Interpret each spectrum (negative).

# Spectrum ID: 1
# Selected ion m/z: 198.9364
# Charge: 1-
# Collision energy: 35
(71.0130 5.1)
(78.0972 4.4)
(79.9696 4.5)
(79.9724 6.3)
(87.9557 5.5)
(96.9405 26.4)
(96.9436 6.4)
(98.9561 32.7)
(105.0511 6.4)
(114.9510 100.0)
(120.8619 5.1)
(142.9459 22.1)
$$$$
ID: Likely inorganic or metal-containing ion. Estimated probability 0.80. Retention time: 15.0 min.

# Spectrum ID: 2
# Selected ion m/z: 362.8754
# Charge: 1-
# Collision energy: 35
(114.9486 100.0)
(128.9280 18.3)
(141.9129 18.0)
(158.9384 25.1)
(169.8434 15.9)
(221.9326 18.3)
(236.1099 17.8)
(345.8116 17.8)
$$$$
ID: Likely inorganic or metal-containing ion. Estimated probability 0.65. Retention time: 14.9 min.

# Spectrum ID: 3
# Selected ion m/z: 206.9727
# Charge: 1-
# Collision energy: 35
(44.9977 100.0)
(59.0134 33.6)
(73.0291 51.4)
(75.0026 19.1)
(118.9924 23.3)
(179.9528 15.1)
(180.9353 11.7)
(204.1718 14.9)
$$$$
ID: No confident formula. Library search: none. Retention time: 14.9 min.

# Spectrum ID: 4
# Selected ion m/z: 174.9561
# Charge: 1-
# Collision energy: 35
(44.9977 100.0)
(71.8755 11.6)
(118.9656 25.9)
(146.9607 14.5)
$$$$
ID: Likely inorganic or metal-containing ion. Estimated probability 0.80. Retention time: 14.9 min.

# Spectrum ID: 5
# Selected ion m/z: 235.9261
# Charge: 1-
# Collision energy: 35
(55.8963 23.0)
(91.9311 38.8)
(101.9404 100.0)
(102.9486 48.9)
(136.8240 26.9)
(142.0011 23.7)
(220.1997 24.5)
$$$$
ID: Likely inorganic or metal-containing ion. Estimated probability 0.65. Retention time: 14.9 min.

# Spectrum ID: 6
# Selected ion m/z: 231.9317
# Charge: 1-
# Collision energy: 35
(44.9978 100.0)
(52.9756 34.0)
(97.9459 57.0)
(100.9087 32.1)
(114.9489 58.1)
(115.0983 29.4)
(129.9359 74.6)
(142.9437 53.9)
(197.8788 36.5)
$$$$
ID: Likely inorganic or metal-containing ion. Estimated probability 0.65. Retention time: 14.9 min.

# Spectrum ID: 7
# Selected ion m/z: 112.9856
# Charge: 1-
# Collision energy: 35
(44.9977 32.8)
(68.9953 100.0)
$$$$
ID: [M-H]- of C2HF3O2, probably Trifluoroacetic acid, O=C(O)C(F)(F)F. Likely class: Carboxylic acids and derivatives. Estimated probability 0.81. Retention time: 15.0 min.
Chance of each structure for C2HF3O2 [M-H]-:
  Trifluoroacetic acid, O=C(O)C(F)(F)F 0.81
  other 0.19
Annotated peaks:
  68.9953 CF3- (CO2 lost)

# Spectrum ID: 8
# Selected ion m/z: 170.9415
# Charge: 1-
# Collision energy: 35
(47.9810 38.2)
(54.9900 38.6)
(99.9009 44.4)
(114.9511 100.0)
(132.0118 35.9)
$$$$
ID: Likely inorganic or metal-containing ion. Estimated probability 0.65. Retention time: 15.0 min.

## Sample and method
Sample origin: Homo sapiens
Mass spectrometer: Thermo Orbitrap Fusion Lumos Tribrid
Study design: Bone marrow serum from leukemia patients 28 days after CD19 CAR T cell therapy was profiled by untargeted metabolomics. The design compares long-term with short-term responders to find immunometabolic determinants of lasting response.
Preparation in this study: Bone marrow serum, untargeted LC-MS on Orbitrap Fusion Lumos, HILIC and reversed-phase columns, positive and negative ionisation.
Sample metadata: method: reversed-phase negative; treatment: CD19 CAR T cell therapy; material: bone marrow serum; time: day 28 after CAR T infusion; clinical group: leukemia, long-term responder to CD19 CAR T therapy
Study: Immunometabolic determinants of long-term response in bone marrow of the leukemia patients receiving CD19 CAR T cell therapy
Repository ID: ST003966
